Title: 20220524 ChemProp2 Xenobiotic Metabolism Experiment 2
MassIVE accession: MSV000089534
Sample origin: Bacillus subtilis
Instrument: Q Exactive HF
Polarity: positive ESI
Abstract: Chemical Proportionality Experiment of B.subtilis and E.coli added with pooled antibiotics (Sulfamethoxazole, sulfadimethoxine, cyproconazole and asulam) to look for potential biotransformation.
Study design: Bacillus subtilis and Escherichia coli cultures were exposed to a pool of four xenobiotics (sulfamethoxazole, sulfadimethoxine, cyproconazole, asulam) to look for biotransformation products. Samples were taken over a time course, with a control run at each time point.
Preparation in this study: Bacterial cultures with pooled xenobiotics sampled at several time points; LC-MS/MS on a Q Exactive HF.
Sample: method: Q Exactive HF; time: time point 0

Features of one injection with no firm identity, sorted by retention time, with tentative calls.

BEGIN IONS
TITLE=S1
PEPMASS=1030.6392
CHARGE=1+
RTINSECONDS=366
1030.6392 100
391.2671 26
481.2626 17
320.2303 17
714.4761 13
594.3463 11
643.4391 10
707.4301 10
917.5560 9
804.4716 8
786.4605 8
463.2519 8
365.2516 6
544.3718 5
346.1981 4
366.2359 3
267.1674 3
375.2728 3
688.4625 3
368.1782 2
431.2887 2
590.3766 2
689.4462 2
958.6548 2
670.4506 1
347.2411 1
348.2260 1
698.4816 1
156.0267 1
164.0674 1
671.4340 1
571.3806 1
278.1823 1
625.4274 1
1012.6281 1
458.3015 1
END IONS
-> C51H89N7NaO13+; most likely C51H89N7O13 as [M+Na]+. No structure assigned.
Candidates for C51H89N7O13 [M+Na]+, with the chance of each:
- 0.17 Surfactin A, CC(C)CCCCCCCC1CC(=O)NC(CCC(=O)O)C(=O)NC(CC(C)C)C(=O)NC(CC(C)C)C(=O)NC(C(C)C)C(=O)NC(CC(=O)O)C(=O)NC(CC(C)C)C(=O)NC(CC(C)C)C(=O)O1
- 0.08 CCC(C)C1NC(=O)C(CC(C)C)NC(=O)C(CC(=O)O)NC(=O)C(C(C)C)NC(=O)C(CC(C)C)NC(=O)C(CC(C)C)NC(=O)C(CCC(=O)O)NC(=O)CC(CCCCCCCC(C)C)OC1=O
- 0.08 CCC(C)CCCCCCC1CC(=O)NC(CCC(=O)O)C(=O)NC(CC(C)C)C(=O)NC(CC(C)C)C(=O)NC(C(C)C)C(=O)NC(CC(=O)O)C(=O)NC(CC(C)C)C(=O)NC(CC(C)C)C(=O)O1
- 0.06 CCC(C)CCCCCCC1CC(=O)NC(CCC(=O)O)C(=O)NC(CC(C)C)C(=O)NC(CC(C)C)C(=O)NC(C(C)C)C(=O)NC(CC(=O)O)C(=O)NC(CC(C)C)C(=O)NC(C(C)CC)C(=O)O1
- 0.03 Gageostatin C, CCC(C)CC(C)CCCC=CC(=O)NC(CCC(=O)O)C(=O)NC(CC(C)C)C(=O)NC(CC(C)C)C(=O)NC(C(=O)NC(CC(=O)O)C(=O)NC(CC(C)C)C(=O)NC(CC(C)C)C(=O)O)C(C)C
- 0.58 other
Assigned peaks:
- 348.2260: C17H31N3NaO3+
- 368.1782: C12H26N5O8+
- 375.2728: C19H36N4NaO2+
- 917.5560: C45H78N6NaO12+
- 958.6548: C49H89N7NaO10+
- 1030.6392: precursor

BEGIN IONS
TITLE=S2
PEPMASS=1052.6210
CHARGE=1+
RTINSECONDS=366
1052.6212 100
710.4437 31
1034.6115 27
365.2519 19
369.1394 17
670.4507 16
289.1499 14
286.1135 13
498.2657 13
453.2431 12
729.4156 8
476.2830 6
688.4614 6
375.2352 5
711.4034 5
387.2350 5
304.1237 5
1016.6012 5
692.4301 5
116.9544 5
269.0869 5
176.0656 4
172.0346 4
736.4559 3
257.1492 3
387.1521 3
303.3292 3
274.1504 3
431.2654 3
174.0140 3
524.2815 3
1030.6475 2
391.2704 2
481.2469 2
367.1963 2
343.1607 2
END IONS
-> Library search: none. No formula scored well. Losses from the precursor: H2O to 1034.6115, 2 H2O to 1016.6012.

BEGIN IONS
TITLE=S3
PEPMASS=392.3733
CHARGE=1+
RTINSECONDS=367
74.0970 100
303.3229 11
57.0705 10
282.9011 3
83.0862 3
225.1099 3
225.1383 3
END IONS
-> Tentative composition C22H50NO4+. This scan alone may not settle the call.
Assigned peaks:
- 57.0705: C4H9+

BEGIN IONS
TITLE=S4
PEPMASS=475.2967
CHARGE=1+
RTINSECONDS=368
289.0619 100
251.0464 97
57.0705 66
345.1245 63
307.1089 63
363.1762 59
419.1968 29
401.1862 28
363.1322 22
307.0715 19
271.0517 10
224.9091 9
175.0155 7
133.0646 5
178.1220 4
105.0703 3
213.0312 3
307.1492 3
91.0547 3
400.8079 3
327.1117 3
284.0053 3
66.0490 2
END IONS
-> Tentative composition C28H44O4P+. Much of the strong signal is not assigned to this ion.

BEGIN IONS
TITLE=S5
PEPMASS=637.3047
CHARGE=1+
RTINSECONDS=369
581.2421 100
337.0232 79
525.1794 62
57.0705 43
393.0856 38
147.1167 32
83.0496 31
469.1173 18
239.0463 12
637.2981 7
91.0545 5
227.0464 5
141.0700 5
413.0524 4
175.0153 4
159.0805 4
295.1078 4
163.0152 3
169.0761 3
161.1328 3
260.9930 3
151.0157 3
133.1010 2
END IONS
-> Tentative composition C33H51O8P2+.
Candidates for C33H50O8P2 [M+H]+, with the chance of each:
- 0.49 CC(C)(C)c1ccc(OP2(=O)OCC3(CO2)COP(=O)(Oc2ccc(C(C)(C)C)cc2C(C)(C)C)OC3)c(C(C)(C)C)c1
- 0.51 other
Assigned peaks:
- 57.0705: C4H9+
- 83.0496: C5H7O+
- 91.0545: C7H7+
- 141.0700: C11H9+
- 147.1167: C11H15+
- 159.0805: C11H11O+
- 175.0153: C6H8O4P+
- 227.0464: C10H12O4P+
- 239.0463: C11H12O4P+
- 337.0232: C11H15O8P2+
- 393.0856: C15H23O8P2+
- 469.1173: C21H27O8P2+
- 525.1794: C25H35O8P2+
- 581.2421: C29H43O8P2+
- 637.2981: precursor

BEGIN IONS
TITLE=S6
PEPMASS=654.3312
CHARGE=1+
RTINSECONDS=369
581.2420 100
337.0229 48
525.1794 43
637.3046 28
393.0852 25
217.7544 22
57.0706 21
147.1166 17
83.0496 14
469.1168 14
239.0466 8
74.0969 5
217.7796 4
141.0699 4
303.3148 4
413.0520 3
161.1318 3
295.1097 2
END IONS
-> Tentatively CC(C)(C)c1ccc(OP2(=O)OCC3(CO2)COP(=O)(Oc2ccc(C(C)(C)C)cc2C(C)(C)C)OC3)c(C(C)(C)C)c1 (C33H50O8P2, [M+NH4]+). Likely class: Organic phosphoric acids and derivatives.
Candidates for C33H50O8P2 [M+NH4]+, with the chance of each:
- 0.64 CC(C)(C)c1ccc(OP2(=O)OCC3(CO2)COP(=O)(Oc2ccc(C(C)(C)C)cc2C(C)(C)C)OC3)c(C(C)(C)C)c1
- 0.36 other
Assigned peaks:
- 57.0706: C4H9+
- 83.0496: C5H7O+
- 147.1166: C11H15+
- 239.0466: C11H12O4P+
- 337.0229: C11H15O8P2+
- 469.1168: C21H27O8P2+
- 525.1794: C25H35O8P2+
- 581.2420: C29H43O8P2+
- 637.3046: C33H51O8P2+

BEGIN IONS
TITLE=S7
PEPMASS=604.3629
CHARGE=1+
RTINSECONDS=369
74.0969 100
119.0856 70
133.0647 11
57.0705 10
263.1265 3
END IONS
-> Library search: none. No formula scored well. Low-mass fragments fit 119.0856 C9H11+, 74.0969 C4H12N+.

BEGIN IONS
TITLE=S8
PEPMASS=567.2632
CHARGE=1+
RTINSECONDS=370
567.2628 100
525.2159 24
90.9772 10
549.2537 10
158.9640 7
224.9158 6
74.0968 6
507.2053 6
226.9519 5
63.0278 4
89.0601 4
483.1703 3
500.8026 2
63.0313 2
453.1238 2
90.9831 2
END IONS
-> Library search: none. No formula scored well. Losses from the precursor: H2O to 549.2537. Low-mass fragments fit 89.0601 C4H9O2+, 74.0968 C4H12N+.

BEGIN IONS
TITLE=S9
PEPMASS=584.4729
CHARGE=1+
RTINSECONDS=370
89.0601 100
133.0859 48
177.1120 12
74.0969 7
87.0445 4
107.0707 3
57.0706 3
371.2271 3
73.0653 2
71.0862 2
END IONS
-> [M+NH4]+ of C30H62O9; a weak lead is CCCCCCCCCCCCCCOCCOCCOCCOCCOCCOCCOCCOCCO or something close to it. Likely class: Organooxygen compounds.
Candidates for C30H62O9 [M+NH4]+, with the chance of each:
- 0.59 CCCCCCCCCCCCCCOCCOCCOCCOCCOCCOCCOCCOCCO
- 0.41 other
Assigned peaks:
- 89.0601: C4H9O2+
- 133.0859: C6H13O3+
- 177.1120: C8H17O4+

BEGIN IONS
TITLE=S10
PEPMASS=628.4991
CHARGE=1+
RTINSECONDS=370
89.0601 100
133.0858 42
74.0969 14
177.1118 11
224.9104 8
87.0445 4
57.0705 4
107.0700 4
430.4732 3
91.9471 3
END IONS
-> [M+NH4]+ of C32H66O10; a weak lead is CCCCCCCCCCCCCCOCCOCCOCCOCCOCCOCCOCCOCCOCCO or something close to it. Likely class: Organooxygen compounds.
Candidates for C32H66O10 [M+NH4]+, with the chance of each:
- 0.53 CCCCCCCCCCCCCCOCCOCCOCCOCCOCCOCCOCCOCCOCCO
- 0.47 other
Assigned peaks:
- 57.0705: C4H9+
- 87.0445: C4H7O2+
- 89.0601: C4H9O2+
- 133.0858: C6H13O3+
- 177.1118: C8H17O4+

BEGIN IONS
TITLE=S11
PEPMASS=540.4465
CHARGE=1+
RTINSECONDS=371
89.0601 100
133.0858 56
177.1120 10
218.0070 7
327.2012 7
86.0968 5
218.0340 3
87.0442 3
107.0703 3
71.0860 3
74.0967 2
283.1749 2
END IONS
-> [M+NH4]+ of C28H58O8; a weak lead is CCCCCCCCCCCCCCOCCOCCOCCOCCOCCOCCOCCO or something close to it. Likely class: Organooxygen compounds.
Candidates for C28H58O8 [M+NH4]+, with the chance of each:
- 0.59 CCCCCCCCCCCCCCOCCOCCOCCOCCOCCOCCOCCO
- 0.41 other
Assigned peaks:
- 327.2012: C14H31O8+

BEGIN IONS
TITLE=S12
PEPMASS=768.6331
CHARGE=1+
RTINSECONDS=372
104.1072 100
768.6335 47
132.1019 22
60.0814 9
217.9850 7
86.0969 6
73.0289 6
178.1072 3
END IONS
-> Tentative composition C45H86NO8+.
Assigned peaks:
- 60.0814: C3H10N+
- 73.0289: C3H5O2+
- 86.0969: C5H12N+
- 104.1072: C5H14NO+
- 132.1019: C6H14NO2+
- 768.6335: precursor

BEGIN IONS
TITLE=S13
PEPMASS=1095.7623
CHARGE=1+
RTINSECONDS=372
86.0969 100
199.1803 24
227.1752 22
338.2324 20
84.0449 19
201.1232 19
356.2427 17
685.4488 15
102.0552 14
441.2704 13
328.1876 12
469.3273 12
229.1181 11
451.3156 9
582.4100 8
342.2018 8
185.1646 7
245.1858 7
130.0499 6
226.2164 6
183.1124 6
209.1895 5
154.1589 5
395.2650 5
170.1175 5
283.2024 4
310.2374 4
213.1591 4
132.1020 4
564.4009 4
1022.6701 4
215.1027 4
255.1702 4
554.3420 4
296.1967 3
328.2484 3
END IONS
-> Tentative composition C56H103N8O13+.
Assigned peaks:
- 84.0449: C4H6NO+
- 86.0969: C5H12N+
- 102.0552: C4H8NO2+
- 130.0499: C5H8NO3+
- 132.1020: C6H14NO2+
- 154.1589: C10H20N+
- 170.1175: C9H16NO2+
- 183.1124: C9H15N2O2+
- 185.1646: C10H21N2O+
- 199.1803: C11H23N2O+
- 201.1232: C9H17N2O3+
- 209.1895: C14H25O+
- 213.1591: C11H21N2O2+
- 226.2164: C14H28NO+
- 227.1752: C12H23N2O2+
- 229.1181: C10H17N2O4+
- 245.1858: C12H25N2O3+
- 283.2024: C15H27N2O3+
- 310.2374: C18H32NO3+
- 338.2324: C19H32NO4+
- 342.2018: C16H28N3O5+
- 356.2427: C19H34NO5+
- 469.3273: C25H45N2O6+

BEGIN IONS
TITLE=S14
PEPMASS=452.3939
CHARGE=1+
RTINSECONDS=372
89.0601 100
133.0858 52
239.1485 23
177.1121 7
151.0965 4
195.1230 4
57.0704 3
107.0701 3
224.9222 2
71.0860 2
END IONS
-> [M+NH4]+ of C24H50O6; probably CCCCCCCCCCCCCCOCCOCCOCCOCCOCCO or a near isomer.
Candidates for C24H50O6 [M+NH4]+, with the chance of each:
- 0.74 CCCCCCCCCCCCCCOCCOCCOCCOCCOCCO
- 0.26 other
Assigned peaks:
- 239.1485: C10H23O6+

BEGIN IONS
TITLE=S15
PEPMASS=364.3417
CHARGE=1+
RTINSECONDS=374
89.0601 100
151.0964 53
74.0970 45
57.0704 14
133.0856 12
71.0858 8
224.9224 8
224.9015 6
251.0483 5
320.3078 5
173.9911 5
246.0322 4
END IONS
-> Tentative composition C20H46NO4+.
Assigned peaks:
- 57.0704: C4H9+
- 71.0858: C5H11+
- 151.0964: C6H15O4+

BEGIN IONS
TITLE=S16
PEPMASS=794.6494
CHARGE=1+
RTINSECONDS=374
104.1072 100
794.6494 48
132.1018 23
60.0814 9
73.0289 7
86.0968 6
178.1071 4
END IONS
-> Tentative composition C47H88NO8+.
Assigned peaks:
- 60.0814: C3H10N+
- 73.0289: C3H5O2+
- 86.0968: C5H12N+
- 104.1072: C5H14NO+
- 132.1018: C6H14NO2+
- 178.1071: C7H16NO4+
- 794.6494: precursor
